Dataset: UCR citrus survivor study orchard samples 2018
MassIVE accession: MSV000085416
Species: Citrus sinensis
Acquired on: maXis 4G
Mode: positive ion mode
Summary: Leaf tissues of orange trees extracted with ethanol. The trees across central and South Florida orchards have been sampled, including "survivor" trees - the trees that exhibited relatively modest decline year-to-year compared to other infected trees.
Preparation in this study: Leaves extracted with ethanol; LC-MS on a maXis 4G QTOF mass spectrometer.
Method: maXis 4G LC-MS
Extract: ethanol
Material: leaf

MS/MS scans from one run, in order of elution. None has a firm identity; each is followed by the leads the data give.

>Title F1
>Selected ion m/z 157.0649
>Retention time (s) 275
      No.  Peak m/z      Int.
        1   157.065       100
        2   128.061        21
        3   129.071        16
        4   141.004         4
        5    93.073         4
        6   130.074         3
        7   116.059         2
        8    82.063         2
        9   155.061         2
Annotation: Precursor loses CO to 129.071. C11H9O+; most likely C11H8O as [M+H]+. No structure assigned. Estimated probability 0.77.

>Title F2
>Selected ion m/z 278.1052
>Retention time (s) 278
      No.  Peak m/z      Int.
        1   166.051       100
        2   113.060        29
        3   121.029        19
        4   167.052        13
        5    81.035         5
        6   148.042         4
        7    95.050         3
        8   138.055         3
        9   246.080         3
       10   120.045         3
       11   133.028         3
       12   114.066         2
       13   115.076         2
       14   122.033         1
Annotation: Small ions: 113.060 C6H9O2+. Candidate ion formulas, none certain: C11H20NO5S+ 0.66. Top candidate: [M+H]+ of C11H19NO5S. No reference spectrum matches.

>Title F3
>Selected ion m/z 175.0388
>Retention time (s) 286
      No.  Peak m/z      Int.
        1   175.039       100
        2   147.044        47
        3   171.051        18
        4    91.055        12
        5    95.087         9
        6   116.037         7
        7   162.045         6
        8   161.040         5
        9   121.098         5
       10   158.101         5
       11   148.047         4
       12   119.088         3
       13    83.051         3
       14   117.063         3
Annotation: Precursor loses CO to 147.044. The ion is C10H7O3+. A better scan would help confirm this. Estimated probability 0.98.

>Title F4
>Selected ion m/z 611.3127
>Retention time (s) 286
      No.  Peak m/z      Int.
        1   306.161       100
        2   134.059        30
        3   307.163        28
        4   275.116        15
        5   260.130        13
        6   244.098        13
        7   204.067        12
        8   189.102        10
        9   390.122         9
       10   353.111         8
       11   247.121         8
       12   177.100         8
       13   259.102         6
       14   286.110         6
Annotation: C38H39N6O2+; most likely C19H19N3O as [2M+H]+. No structure assigned. Another ion of the same compound would help confirm this. Estimated probability 0.84.

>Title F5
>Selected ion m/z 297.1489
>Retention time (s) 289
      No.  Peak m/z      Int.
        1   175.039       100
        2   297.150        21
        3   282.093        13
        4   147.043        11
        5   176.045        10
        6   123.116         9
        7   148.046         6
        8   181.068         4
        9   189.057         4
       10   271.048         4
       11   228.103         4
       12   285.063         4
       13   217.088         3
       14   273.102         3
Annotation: The ion is C19H21O3+. A better scan would help confirm this. Estimated probability 0.93.

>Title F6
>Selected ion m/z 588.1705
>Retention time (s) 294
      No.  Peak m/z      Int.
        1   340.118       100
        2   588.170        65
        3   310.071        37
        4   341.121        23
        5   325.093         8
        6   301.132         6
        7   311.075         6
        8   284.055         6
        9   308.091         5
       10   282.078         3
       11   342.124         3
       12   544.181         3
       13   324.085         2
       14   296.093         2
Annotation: C28H30NO13+; most likely C28H29NO13 as [M+H]+. No structure assigned. Estimated probability 0.84.

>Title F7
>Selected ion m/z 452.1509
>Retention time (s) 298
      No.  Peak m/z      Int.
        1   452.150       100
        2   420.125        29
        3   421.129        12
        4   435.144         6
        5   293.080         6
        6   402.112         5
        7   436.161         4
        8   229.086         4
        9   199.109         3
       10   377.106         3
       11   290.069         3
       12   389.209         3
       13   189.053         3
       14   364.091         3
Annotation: Precursor loses CH4O to 420.125. Formula: undetermined. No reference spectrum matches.

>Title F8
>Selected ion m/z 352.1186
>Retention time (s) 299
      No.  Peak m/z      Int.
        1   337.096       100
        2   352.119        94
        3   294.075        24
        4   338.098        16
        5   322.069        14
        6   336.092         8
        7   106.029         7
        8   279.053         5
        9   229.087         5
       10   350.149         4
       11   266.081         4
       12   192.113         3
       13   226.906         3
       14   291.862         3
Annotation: C20H18NO5+; most likely C20H17NO5 as [M+H]+. No structure assigned. Estimated probability 0.84.

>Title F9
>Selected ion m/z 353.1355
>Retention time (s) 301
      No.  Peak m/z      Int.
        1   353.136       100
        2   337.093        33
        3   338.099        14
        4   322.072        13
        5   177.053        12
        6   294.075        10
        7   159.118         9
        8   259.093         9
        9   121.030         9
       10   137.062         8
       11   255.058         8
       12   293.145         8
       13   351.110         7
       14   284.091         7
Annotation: Best ion formula, uncertain: C19H22NaO5+. A better scan would help confirm this.

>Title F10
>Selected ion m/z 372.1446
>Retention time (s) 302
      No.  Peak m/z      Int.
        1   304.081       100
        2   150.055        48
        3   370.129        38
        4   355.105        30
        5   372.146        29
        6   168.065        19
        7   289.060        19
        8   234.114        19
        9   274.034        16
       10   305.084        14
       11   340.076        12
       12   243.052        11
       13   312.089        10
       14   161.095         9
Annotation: Precursor loses C5H8 to 304.081. Best ion formula, uncertain: C20H22NO6+. Estimated probability 0.60.

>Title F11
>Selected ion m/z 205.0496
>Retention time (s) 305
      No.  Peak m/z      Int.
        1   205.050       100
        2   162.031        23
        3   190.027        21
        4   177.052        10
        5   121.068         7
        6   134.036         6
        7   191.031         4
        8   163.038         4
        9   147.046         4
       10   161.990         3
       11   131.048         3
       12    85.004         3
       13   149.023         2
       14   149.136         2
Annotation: Precursor loses C2H2O to 163.038, C2H2O3 to 131.048. The ion is C11H9O4+. A better scan would help confirm this.

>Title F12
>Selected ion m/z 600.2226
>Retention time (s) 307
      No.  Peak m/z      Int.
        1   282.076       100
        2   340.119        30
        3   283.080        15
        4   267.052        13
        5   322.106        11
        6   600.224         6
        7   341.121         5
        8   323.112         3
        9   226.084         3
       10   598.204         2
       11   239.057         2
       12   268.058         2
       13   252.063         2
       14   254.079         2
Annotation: C34H34NO9+; most likely C34H33NO9 as [M+H]+. No structure assigned. Estimated probability 0.71.

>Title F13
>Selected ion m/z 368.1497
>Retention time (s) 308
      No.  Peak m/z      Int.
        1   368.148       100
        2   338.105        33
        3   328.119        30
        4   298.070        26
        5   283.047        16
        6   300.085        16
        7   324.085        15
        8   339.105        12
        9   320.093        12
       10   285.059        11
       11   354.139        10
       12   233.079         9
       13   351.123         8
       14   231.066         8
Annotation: Precursor loses NH3 to 351.123. C21H22NO5+; most likely C21H21NO5 as [M+H]+. No structure assigned. Estimated probability 0.72.

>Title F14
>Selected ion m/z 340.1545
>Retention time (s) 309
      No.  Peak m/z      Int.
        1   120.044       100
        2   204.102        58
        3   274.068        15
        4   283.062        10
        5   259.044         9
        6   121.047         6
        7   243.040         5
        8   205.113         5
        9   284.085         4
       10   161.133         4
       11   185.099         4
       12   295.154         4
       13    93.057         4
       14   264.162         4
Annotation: C20H22NO4+; most likely C20H21NO4 as [M+H]+. No structure assigned. Estimated probability 0.84.

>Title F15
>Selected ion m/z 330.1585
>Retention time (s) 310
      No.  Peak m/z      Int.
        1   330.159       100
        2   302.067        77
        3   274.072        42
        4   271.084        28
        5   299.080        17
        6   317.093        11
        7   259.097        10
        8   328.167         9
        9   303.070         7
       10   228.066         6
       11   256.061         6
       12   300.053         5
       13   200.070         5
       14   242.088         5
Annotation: Precursor loses C3H9N to 271.084. Best ion formula, uncertain: C19H21N3NaO+. Another ion of the same compound would help confirm this. Much of the strong signal is not assigned to this ion.

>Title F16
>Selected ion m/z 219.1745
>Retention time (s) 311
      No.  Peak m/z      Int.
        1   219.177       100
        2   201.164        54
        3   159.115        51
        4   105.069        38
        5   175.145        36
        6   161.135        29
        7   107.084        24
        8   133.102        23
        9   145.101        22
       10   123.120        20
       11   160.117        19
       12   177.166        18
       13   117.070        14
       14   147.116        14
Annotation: Precursor loses H2O to 201.164. Small ions: 145.101 C11H13+, 117.070 C9H9+. Formula: undetermined. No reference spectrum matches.

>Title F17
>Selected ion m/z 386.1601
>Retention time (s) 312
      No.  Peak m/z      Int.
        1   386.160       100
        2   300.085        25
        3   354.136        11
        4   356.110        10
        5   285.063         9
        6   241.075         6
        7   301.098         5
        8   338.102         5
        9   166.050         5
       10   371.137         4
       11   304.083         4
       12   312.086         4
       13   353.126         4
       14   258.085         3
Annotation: C21H24NO6+; most likely C21H23NO6 as [M+H]+. No structure assigned. Class: Quinolines and derivatives. A better scan would help confirm this. Estimated probability 0.87.
Structure candidates for C21H23NO6 [M+H]+, most likely first: C=C(C)C(O)Cc1c(OC)cc(O)c2c(=O)c3ccc(O)c(OC)c3n(C)c12 0.11 | none of these 0.89

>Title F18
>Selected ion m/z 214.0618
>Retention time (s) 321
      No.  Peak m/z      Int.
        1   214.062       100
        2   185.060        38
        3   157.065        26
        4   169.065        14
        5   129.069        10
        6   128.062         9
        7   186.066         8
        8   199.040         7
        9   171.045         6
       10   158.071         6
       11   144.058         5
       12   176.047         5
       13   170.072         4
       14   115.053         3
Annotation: Precursor loses CO2 to 170.072, C3H2O3 to 128.062. Small ions: 115.053 C9H7+. Formula: undetermined. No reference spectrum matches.

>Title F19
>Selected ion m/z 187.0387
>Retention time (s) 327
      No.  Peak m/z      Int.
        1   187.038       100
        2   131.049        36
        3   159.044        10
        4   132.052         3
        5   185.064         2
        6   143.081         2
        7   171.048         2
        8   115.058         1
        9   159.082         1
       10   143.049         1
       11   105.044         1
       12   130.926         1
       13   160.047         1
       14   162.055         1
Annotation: Precursor loses CO to 159.044. [M+H]+ of C11H6O3; a weak lead is angelicin, O=c1ccc2ccc3occc3c2o1 or something close to it. A better scan would help confirm this. Estimated probability 0.54.
Structure candidates for C11H6O3 [M+H]+, most likely first: O=c1cc2ccoc3ccoc(c1)c23 0.04 | angelicin, O=c1ccc2ccc3occc3c2o1 0.04 | furo[2,3-g]chromen-6-one, O=c1ccc2cc3occc3cc2o1 0.03 | Psoralen, O=c1ccc2cc3ccoc3cc2o1 0.03 | Bakuchicin, O=c1ccc2c(ccc3ccoc32)o1 0.03 | none of these 0.83

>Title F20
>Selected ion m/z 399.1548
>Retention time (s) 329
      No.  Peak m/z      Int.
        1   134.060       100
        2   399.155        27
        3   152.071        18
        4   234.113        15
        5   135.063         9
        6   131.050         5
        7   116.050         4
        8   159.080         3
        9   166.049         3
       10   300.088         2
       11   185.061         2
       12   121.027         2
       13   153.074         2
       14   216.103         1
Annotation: Best ion formula, uncertain: C21H23N2O6+. Estimated probability 0.70.

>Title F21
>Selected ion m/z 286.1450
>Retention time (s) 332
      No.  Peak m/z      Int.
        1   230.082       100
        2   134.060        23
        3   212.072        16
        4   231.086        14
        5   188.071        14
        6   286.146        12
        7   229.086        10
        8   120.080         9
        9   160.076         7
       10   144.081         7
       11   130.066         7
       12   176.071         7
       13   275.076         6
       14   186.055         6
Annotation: Precursor loses C4H8 to 230.082. C17H20NO3+; most likely C17H19NO3 as [M+H]+. No structure assigned. Estimated probability 0.89.

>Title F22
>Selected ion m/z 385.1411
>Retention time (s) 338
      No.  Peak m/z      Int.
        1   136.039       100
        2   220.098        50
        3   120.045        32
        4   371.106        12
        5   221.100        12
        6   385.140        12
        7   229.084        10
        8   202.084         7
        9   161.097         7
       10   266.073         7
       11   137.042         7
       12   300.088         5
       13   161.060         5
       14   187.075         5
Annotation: Best ion formula, uncertain: C20H21N2O6+. Estimated probability 0.51.

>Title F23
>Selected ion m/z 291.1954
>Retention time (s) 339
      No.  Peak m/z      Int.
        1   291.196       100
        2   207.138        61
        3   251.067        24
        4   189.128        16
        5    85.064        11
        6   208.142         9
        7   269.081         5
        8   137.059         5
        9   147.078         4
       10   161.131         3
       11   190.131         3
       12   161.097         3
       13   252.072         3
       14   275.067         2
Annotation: Best ion formula, uncertain: C18H27O3+. Estimated probability 0.72.

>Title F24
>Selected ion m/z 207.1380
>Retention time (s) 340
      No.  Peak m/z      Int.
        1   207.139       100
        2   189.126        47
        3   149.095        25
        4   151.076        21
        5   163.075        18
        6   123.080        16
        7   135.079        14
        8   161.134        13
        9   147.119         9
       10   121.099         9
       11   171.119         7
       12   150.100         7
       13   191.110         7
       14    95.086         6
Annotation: Precursor loses C4H8 to 151.076. The ion is C13H19O2+. A better scan would help confirm this.

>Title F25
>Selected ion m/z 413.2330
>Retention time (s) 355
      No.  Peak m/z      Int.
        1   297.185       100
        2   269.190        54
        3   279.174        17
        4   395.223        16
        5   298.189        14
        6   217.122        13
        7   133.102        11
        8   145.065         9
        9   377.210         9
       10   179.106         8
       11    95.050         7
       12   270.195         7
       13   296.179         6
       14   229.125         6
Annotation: Precursor loses H2O to 395.223. C25H33O5+; most likely C25H32O5 as [M+H]+. No structure assigned. Estimated probability 0.81.

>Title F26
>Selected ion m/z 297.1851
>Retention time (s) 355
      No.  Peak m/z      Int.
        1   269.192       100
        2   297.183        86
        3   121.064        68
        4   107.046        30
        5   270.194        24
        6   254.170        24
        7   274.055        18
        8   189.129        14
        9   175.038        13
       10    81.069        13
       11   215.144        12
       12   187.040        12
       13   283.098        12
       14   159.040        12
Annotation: C20H25O2+; most likely C20H24O2 as [M+H]+. No structure assigned.

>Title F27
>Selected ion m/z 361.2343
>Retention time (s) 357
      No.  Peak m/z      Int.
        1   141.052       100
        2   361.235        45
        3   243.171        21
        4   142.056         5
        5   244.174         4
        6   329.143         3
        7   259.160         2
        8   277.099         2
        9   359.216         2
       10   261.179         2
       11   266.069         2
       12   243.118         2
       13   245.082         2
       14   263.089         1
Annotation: Best ion formula, uncertain: C20H34NaO4+. A better scan would help confirm this. Estimated probability 0.81.

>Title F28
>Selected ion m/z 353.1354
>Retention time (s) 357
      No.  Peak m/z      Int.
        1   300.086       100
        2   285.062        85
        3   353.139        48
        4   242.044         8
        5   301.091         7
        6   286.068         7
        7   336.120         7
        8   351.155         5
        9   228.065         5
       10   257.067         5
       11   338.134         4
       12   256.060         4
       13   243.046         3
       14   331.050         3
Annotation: Candidate ion formulas, none certain: C16H21N2O7+ 0.12. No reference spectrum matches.

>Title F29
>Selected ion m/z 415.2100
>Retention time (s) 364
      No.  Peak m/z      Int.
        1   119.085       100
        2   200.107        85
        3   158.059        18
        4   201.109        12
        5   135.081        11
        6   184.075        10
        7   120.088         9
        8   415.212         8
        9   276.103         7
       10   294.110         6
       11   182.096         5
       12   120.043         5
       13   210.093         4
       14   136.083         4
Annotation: [M+H]+ of C24H30O6; a weak lead is Dimethyldibenzylidene sorbitol, Cc1ccc(C2OC3COC(c4ccc(C)c(C)c4)OC3C(C(O)CO)O2)cc1C or something close to it. Much of the strong signal is not assigned to this ion.
